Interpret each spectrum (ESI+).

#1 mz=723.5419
[500.4793, 1%]
[540.4747, 19%]
[664.4676, 30%] [C36H68NNaO6P+ (C3H9N lost)]
[723.5411, 100%] [C39H77N2NaO6P+ (precursor)]
Tentatively the lipid SM 34:2;O2 (C39H77N2O6P, [M+Na]+). Estimated probability 0.55. tR 311 s.

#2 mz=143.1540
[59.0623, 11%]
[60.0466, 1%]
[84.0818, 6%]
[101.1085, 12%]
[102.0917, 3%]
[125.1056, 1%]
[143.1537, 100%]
Tentative composition C8H19N2+. The call may need more than this one scan. tR 283 s.

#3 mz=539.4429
[149.0956, 10%] [C10H13O+]
[163.1101, 3%]
[189.0907, 4%]
[191.1070, 20%] [C12H15O2+]
[206.1171, 7%] [C12H16NO2+]
[208.1333, 8%] [C12H18NO2+]
[234.1112, 6%] [C13H16NO3+]
[235.0956, 3%]
[252.1234, 21%] [C13H18NO4+]
[505.3917, 2%]
[522.4157, 100%] [C31H56NO5+ (NH3 lost)]
[522.4893, 2%]
[539.4450, 58%] [C31H59N2O5+ (precursor)]
Tentative composition C31H59N2O5+. Estimated probability 0.56. tR 296 s.

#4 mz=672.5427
[236.2374, 20%] [C16H30N+]
[264.2689, 22%] [C18H34N+]
[381.2237, 2%]
[399.2309, 3%]
[467.3716, 2%]
[474.4687, 15%] [C32H60NO+]
[476.4893, 2%]
[492.4778, 47%] [C32H62NO2+]
[510.4852, 6%] [C32H64NO3+]
[654.5316, 100%] [C38H72NO7+ (H2O lost)]
[655.4188, 3%]
[672.5394, 71%] [C38H74NO8+ (precursor)]
Probably HexCer 32:1;O2, C38H73NO8, as [M+H]+. Estimated probability 0.78. tR 326 s.

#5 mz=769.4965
[184.0729, 1%] [C9H12O4+•]
[311.2606, 4%]
[313.2617, 1%]
[339.2899, 3%] [C21H39O3+]
[364.2626, 1%]
[378.3225, 1%]
[431.2180, 11%]
[433.2341, 1%]
[457.2347, 1%]
[459.2487, 13%]
[628.5248, 1%]
[734.6372, 1%]
[751.5229, 1%]
[751.5486, 1%]
[752.5302, 1%]
[752.5656, 1%]
[767.0347, 1%]
[769.4930, 100%] [C40H75NaO10P+ (precursor)]
Ion C40H75NaO10P+, likely [M+Na]+ of C40H75O10P; structure open. Estimated probability 0.88. tR 310 s.

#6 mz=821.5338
[339.2892, 100%] [C21H39O3+]
[385.2741, 61%] [C25H37O3+]
[649.5172, 5%]
[803.5215, 9%] [C46H76O9P+ (H2O lost)]
[821.5348, 68%] [C46H78O10P+ (precursor)]
Tentative composition C46H78O10P+. tR 310 s.

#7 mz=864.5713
[184.0717, 19%]
[361.2750, 15%] [C23H37O3+]
[363.2887, 20%] [C23H39O3+]
[365.3031, 100%] [C23H41O3+]
[385.2736, 79%]
[387.2964, 20%]
[389.3044, 18%] [C25H41O3+]
[587.5143, 22%] [C35H72O4P+]
[675.5454, 8%] [C42H76O4P+]
[804.4699, 7%]
[805.5466, 9%]
[806.5357, 19%] [C45H77NO9P+ (C3H6O lost)]
[806.5630, 60%]
[829.5432, 29%] [C48H78O9P+ (H2O + NH3 lost)]
[846.5593, 6%] [C48H81NO9P+ (H2O lost)]
[846.6340, 10%]
[847.5207, 13%]
[847.5524, 41%] [C48H80O10P+ (NH3 lost)]
Tentative composition C48H83NO10P+. tR 320 s.

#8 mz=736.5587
[184.0724, 19%] [C10H11NNaO+]
[551.4949, 6%] [C37H63N2O+]
[678.5070, 100%] [C42H65N5NaO+ (C2H6N2 lost)]
[736.5594, 45%] [C44H71N7NaO+ (precursor)]
Tentative composition C44H71N7NaO+. A better scan would help confirm this. Estimated probability 0.78. tR 309 s.

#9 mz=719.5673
[184.0725, 31%] [C5H15NO4P+]
[301.1413, 7%]
[441.2992, 24%] [C21H46O7P+]
[447.3344, 2%]
[465.3454, 24%] [C23H50N2O5P+]
[547.4681, 1%]
[604.5490, 2%]
[701.5601, 6%] [C39H78N2O6P+ (H2O lost)]
[719.5696, 100%] [C39H80N2O7P+ (precursor)]
Ion C39H80N2O7P+, likely [M+H]+ of C39H79N2O7P; structure open. A better scan would help confirm this. Estimated probability 0.85. tR 287 s.

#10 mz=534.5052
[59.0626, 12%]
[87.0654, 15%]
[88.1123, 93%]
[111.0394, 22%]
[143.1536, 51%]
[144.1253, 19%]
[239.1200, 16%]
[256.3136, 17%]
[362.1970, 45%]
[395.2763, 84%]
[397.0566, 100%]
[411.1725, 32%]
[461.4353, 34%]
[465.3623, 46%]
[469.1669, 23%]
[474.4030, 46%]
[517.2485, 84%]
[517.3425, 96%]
Low-mass fragments fit 143.1536 C8H19N2+, 88.1123 C5H14N+. Formula: undetermined. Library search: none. tR 282 s.

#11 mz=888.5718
[385.2747, 61%] [C25H37O3+]
[387.2891, 39%] [C25H39O3+]
[389.3059, 100%] [C25H41O3+]
[519.4764, 6%] [C34H63O3+]
[519.4988, 7%]
[520.4871, 5%]
[611.4899, 5%] [C36H67O7+]
[611.5225, 4%]
[699.5297, 4%]
[798.5756, 7%] [C48H81NO6P+ (C2H2O4 lost)]
[830.5239, 4%]
[830.5583, 8%]
[830.5899, 9%]
[853.5359, 11%] [C50H78O9P+ (H2O + NH3 lost)]
[853.5707, 7%]
[870.6465, 7%]
[871.5522, 43%] [C50H80O10P+ (NH3 lost)]
[888.5793, 86%] [C50H83NO10P+ (precursor)]
Tentative composition C50H83NO10P+. tR 312 s.

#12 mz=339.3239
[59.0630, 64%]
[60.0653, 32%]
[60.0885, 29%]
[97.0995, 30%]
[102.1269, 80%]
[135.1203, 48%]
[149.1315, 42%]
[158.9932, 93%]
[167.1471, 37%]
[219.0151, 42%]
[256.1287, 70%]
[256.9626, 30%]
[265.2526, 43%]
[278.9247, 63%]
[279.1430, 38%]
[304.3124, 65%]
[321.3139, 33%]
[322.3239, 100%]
The ion is C22H43O2+. A better scan would help confirm this. tR 295 s.

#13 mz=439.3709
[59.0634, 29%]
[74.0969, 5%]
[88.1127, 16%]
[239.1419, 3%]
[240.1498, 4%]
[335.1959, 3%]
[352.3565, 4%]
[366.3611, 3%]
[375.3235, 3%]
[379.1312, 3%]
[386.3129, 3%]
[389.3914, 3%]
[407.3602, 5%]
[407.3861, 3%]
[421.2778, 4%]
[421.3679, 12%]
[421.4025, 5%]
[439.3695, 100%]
Low-mass fragments fit 88.1127 C5H14N+, 74.0969 C4H12N+. Formula: undetermined. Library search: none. tR 301 s.

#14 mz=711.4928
[528.4740, 59%]
[652.4680, 100%] [C41H64O6+•]
Tentative composition C42H67N2O7+. This ion alone may not settle the call. Estimated probability 0.80. tR 324 s.

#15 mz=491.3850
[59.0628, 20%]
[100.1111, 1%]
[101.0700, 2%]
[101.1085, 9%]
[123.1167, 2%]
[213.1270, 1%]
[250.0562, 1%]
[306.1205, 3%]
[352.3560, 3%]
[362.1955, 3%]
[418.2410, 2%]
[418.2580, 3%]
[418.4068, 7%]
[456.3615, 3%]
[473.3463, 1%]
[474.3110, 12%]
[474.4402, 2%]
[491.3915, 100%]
Low-mass fragments fit 123.1167 C9H15+, 101.0700 C4H9N2O+, 100.1111 C6H14N+. Formula: undetermined. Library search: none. tR 302 s.

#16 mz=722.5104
[184.0730, 47%] [C5H15NO4P+]
[185.0740, 5%]
[203.1759, 3%]
[264.2696, 4%]
[277.2508, 3%]
[361.2741, 46%] [C23H37O3+]
[362.2460, 100%]
[537.4902, 32%]
[550.4994, 6%]
[581.4944, 3%]
[607.5648, 3%]
[704.5049, 4%]
[704.5408, 3%]
Tentative composition C41H73NO7P+. tR 321 s.

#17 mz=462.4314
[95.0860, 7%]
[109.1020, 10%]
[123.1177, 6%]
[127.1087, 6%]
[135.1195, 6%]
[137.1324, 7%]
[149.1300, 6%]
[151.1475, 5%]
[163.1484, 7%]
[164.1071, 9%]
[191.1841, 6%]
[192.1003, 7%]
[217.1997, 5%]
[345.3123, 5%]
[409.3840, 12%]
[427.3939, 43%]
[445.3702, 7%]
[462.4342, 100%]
Precursor loses H2O + NH3 to 427.3939. Candidate ion formulas, none certain: C30H56NO2+ (52% of fragment height). Top candidate: [M+H]+ of C30H55NO2. Under C30H56NO2+: fragments: 427.3939 C30H51O+, 409.3840 C30H49+, 164.1071 C10H14NO+, 163.1484 C12H19+, 151.1475 C11H19+, 137.1324 C10H17+, 123.1177 C9H15+, 109.1020 C8H13+, 95.0860 C7H11+. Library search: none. tR 311 s.

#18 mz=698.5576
[250.2505, 2%]
[262.2526, 36%] [C18H32N+]
[280.2628, 4%]
[500.4839, 13%] [C34H62NO+]
[502.4973, 3%]
[518.4924, 45%] [C34H64NO2+]
[536.5016, 7%] [C34H66NO3+]
[680.5468, 100%] [C40H74NO7+ (H2O lost)]
[698.5573, 59%] [C40H76NO8+ (precursor)]
Tentatively the lipid HexCer 34:2;O2 (C40H75NO8, [M+H]+). Estimated probability 0.52. tR 337 s.

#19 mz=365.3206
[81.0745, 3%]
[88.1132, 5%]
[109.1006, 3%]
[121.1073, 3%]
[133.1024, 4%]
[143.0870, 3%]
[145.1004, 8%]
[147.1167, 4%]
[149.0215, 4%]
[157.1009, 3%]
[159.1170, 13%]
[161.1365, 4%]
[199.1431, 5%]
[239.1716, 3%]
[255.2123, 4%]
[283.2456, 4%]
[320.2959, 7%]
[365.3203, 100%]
Tentative composition C27H41+. This ion alone may not settle the call. tR 293 s.

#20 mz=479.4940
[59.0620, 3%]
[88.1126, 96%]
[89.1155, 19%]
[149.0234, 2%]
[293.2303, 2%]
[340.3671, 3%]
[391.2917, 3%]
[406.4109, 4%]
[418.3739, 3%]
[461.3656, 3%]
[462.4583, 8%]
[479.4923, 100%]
Low-mass fragments fit 88.1126 C5H14N+. Candidate ion formulas, none certain: C31H63N2O+ (29% of fragment height). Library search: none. tR 282 s.

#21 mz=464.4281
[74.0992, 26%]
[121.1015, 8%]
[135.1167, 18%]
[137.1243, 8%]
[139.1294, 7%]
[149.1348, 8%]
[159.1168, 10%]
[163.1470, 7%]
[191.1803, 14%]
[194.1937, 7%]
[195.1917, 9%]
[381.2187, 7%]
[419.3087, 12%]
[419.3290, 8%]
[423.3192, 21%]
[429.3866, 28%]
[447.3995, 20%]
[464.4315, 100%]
Precursor loses NH3 to 447.3995. Low-mass fragments fit 159.1168 C12H15+, 135.1167 C10H15+, 121.1015 C9H13+. Formula: undetermined. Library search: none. tR 281 s.

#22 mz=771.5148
[120.9666, 1%]
[313.2735, 4%] [C19H37O3+]
[339.2886, 4%]
[361.2702, 1%] [C21H38NaO3+]
[433.2322, 15%]
[459.2478, 18%]
[771.5152, 100%] [C40H77NaO10P+ (precursor)]
Tentative composition C40H77NaO10P+. tR 334 s.

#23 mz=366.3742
[88.1130, 100%] [C5H14N+]
[284.2945, 12%] [C18H38NO+ (C6H10 lost)]
[366.3735, 29%] [C24H48NO+ (precursor)]
Ion C24H48NO+, likely [M+H]+ of C24H47NO; structure open. A better scan would help confirm this. Estimated probability 0.75. tR 306 s.
Structure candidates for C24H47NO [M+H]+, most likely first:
  N-pentylnonadec-9-enamide, CCCCCCCCCC=CCCCCCCCC(=O)NCCCCC (0.13)
  none of these (0.87)

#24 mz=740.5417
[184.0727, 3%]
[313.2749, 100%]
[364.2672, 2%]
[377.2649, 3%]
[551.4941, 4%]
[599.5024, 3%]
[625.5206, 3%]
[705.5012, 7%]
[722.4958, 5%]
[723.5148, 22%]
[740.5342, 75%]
Precursor loses NH3 to 723.5148. Candidate ion formulas, none certain: C40H74N3O9+ (91% of fragment height). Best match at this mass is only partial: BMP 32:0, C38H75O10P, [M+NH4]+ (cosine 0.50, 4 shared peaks). tR 327 s.

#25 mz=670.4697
[119.0854, 14%] [C9H11+]
[267.2674, 3%]
[385.2955, 3%]
[413.3264, 7%] [C24H45O5+]
[515.3749, 5%] [C32H51O5+]
[519.3674, 3%]
[533.3790, 16%]
[653.4376, 100%] [C40H61O7+ (NH3 lost)]
[670.4650, 62%] [C40H64NO7+ (precursor)]
Ion C40H64NO7+, likely [M+NH4]+ of C40H60O7; structure open. Estimated probability 0.79. tR 324 s.
Structure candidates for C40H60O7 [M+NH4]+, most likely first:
  CCCCCCCCCCCCCCCCCC(=O)OCC(O)C1OC(c2ccc(C)cc2)OC2COC(c3ccc(C)cc3)OC21 (0.30)
  CCCCCCCCCCCCCCCCCC(=O)OCC(O)C1OC(c2ccc(C)c(C)c2)OC2COC(c3ccccc3)OC21 (in silico) (0.03)
  CCCCCCCCCCCCCCCC(=O)OCC(O)C1OC(c2ccc(CC)cc2)OC2COC(c3ccc(CC)cc3)OC21 (in silico) (0.03)
  none of these (0.64)

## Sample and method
Organism or sample type: Mus musculus
Sample metadata: method: QTOF positive mode; treatment: palmitate + oleate; genotype: RAGE knockout; material: macrophages
Title: Metabolomics Workbench ST000684 - GNPS - Effect of fatty acids on macrophage (wild type versus knockout) lipid levels
Tags: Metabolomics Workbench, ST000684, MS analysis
